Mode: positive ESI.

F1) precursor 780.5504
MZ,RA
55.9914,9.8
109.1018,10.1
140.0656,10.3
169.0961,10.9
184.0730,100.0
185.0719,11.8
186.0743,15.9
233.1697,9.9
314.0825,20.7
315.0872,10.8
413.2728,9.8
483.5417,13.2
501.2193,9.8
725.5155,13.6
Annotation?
A weak lead: PC 36:4;O, C44H80NO9P, [M+H-H2O]+. Confidence 0.65. Retention 528 s.
Annotated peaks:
  109.1018 = C8H13+
  184.0730 = C5H15NO4P+
  725.5155 = C44H72NO5P+•

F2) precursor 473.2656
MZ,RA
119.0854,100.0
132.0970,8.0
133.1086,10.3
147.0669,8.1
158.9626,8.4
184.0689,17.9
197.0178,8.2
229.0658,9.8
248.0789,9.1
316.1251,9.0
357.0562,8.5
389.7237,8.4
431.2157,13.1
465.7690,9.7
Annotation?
Tentative composition C22H43NaO7P+. This ion alone may not settle the call. Confidence 0.85. Retention 336 s.
Annotated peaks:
  119.0854 = C9H11+
  197.0178 = C3H11NaO6P+
  431.2157 = C19H37NaO7P+ (C3H6 lost)

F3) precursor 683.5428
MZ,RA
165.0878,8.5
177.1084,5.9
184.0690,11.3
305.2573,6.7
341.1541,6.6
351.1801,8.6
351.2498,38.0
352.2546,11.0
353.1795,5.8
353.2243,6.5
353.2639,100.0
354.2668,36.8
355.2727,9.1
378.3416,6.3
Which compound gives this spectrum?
Tentative composition C38H76NaO8+. The call may need more than this one scan. Retention 461 s.

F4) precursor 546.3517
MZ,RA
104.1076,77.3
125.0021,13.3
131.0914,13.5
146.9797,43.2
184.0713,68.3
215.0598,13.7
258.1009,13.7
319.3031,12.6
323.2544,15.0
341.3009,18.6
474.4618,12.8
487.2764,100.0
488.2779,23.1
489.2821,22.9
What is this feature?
Composition C26H54NNaO7P+; not identified further. Retention 414 s.

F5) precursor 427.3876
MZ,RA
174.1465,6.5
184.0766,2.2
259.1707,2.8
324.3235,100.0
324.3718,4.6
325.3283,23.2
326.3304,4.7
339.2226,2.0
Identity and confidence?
Composition C25H51N2O3+; not identified further. Retention 418 s.

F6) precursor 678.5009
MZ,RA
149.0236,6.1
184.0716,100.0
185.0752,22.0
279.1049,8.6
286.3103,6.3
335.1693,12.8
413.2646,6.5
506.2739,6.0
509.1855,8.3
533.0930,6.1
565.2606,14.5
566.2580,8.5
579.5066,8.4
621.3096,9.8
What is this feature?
Tentative composition C36H73NO8P+. Retention 534 s.

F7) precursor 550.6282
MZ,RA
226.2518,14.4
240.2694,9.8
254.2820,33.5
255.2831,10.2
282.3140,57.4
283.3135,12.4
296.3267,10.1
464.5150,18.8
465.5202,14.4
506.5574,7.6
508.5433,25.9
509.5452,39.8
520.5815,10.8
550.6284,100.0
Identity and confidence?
Tentative composition C38H80N+. Retention 748 s.

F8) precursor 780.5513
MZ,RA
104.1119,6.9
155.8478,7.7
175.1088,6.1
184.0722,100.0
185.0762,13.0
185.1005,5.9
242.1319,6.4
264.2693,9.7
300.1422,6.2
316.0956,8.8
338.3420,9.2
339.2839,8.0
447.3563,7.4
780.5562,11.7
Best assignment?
Tentative composition C44H79NO8P+. Class: Glycerophospholipids. Confidence 0.81. Retention 549 s.
Annotated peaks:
  184.0722 = C9H12O4+•
  264.2693 = C18H34N+
  338.3420 = C22H44NO+
  780.5562 = precursor

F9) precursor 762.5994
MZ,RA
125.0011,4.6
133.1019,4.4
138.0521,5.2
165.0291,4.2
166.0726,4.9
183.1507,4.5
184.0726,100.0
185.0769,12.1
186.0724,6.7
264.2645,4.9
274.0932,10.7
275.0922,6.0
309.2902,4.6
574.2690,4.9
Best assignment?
Likely formula C42H84NO8P ([M+H]+, ion C42H85NO8P+). Confidence 0.91. Retention 438 s.
Annotated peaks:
  133.1019 = C10H13+
  184.0726 = C5H15NO4P+

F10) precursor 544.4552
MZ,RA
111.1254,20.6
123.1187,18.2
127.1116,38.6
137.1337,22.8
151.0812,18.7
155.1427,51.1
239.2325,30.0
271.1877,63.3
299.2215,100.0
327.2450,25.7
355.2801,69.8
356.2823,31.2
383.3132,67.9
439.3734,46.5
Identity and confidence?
Tentative composition C31H62NO6+. Retention 638 s.

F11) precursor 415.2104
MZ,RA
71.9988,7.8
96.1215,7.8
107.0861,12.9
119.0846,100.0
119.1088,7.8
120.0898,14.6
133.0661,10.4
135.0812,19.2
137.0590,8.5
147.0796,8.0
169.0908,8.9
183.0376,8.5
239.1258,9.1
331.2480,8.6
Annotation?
Tentative composition C24H31O6+. Confidence 0.84. Retention 309 s.
Annotated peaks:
  107.0861 = C8H11+
  119.0846 = C9H11+
  135.0812 = C9H11O+
  137.0590 = C8H9O2+
  147.0796 = C10H11O+

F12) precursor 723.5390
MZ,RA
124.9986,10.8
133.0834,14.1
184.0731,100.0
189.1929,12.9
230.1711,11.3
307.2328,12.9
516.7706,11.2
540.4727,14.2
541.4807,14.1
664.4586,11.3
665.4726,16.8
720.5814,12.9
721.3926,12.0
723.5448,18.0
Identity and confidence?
Tentative composition C41H76N2O6P+. Retention 426 s.

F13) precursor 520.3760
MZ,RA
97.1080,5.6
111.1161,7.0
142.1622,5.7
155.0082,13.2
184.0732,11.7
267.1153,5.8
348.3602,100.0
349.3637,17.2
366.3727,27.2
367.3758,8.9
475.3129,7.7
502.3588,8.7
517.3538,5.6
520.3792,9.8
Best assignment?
Tentative composition C27H55NO6P+. Retention 456 s.

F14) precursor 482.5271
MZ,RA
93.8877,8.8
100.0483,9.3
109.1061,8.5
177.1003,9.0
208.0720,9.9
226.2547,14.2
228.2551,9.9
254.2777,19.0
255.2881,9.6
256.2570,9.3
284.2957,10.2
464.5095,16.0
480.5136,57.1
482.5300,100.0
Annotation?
Tentative composition C32H68NO+. This scan alone may not settle the call. Retention 594 s.

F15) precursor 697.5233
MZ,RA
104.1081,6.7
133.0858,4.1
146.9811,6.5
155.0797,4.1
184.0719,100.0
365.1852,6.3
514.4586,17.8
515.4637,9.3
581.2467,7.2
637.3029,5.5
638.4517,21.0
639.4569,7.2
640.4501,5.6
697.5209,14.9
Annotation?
Tentative composition C39H74N2O6P+. Retention 418 s.

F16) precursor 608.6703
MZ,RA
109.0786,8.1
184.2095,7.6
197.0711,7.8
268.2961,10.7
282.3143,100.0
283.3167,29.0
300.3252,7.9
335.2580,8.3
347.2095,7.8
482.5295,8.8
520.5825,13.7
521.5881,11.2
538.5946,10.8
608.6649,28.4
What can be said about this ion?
Tentative composition C41H86NO+. Confidence 0.63. Retention 747 s.
Annotated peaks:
  282.3143 = C19H40N+
  300.3252 = C19H42NO+
  482.5295 = C32H68NO+
  520.5825 = C36H74N+ (C5H12O lost)
  538.5946 = C36H76NO+ (C5H10 lost)
  608.6649 = precursor

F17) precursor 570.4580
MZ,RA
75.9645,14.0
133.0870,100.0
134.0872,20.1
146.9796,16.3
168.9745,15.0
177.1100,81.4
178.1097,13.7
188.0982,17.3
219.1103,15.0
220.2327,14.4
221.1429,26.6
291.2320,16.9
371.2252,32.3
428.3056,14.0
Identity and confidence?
Tentative composition C29H64NO9+. Retention 429 s.

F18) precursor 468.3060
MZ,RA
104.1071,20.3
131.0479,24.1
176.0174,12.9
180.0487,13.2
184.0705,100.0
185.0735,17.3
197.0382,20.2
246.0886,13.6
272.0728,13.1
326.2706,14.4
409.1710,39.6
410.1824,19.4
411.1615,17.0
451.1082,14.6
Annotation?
Tentative composition C22H47NO7P+. Retention 331 s.

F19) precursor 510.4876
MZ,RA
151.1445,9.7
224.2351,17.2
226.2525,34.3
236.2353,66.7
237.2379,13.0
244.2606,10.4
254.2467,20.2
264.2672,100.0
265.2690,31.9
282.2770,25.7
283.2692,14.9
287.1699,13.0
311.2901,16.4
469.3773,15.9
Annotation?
Tentative composition C32H64NO3+. Retention 611 s.

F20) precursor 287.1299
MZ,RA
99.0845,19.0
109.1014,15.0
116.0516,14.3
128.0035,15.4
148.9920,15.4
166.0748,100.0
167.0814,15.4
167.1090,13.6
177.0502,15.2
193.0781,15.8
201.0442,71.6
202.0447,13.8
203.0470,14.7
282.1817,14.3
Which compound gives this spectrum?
Tentative composition C17H20ClN2+. Some main peaks are unassigned, so the spectrum may be mixed. Retention 272 s.

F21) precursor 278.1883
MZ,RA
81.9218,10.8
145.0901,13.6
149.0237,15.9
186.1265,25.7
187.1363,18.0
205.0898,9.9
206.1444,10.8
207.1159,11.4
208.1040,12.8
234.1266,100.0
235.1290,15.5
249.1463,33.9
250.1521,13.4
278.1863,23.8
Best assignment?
Tentative composition C20H24N+. Retention 772 s.

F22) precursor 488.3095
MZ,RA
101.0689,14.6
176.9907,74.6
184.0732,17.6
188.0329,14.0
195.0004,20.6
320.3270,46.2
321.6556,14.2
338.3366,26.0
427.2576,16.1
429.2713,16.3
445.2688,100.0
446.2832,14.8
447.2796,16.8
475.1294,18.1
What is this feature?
A weak lead: LPE O-18:1, C23H48NO6P, [M+Na]+. Retention 417 s.

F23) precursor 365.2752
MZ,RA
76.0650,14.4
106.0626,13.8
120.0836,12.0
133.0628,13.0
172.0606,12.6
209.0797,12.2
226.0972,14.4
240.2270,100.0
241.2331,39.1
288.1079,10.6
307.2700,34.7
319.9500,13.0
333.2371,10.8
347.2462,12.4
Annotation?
Tentative composition C19H38N2NaO3+. Some main peaks are unassigned, so the spectrum may be mixed. Retention 306 s.

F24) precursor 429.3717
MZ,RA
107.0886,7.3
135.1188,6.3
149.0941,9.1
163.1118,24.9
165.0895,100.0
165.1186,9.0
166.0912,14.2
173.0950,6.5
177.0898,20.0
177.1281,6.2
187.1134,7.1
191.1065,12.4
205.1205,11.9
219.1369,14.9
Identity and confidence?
Composition C29H49O2+; not identified further. Retention 587 s.

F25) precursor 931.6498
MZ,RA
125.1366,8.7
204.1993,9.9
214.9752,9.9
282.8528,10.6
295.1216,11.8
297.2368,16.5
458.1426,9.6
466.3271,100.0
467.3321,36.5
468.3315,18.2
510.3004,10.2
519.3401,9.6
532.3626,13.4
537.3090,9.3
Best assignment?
Tentative composition C53H92N2O9P+. Confidence 0.58. Retention 422 s.
Annotated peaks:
  466.3271 = C23H49NO6P+
  519.3401 = C22H52N2O9P+
  537.3090 = C28H46N2O6P+

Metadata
Organism: Homo sapiens
MS platform: maXis
Preparation in this study: Sputum metabolites extracted with ethyl acetate and methanol; LC-MS/MS on a maXis qTOF; molecular networking in GNPS.
Material: sputum
Clinical group: cystic fibrosis
Dataset: Rapid Response CF94
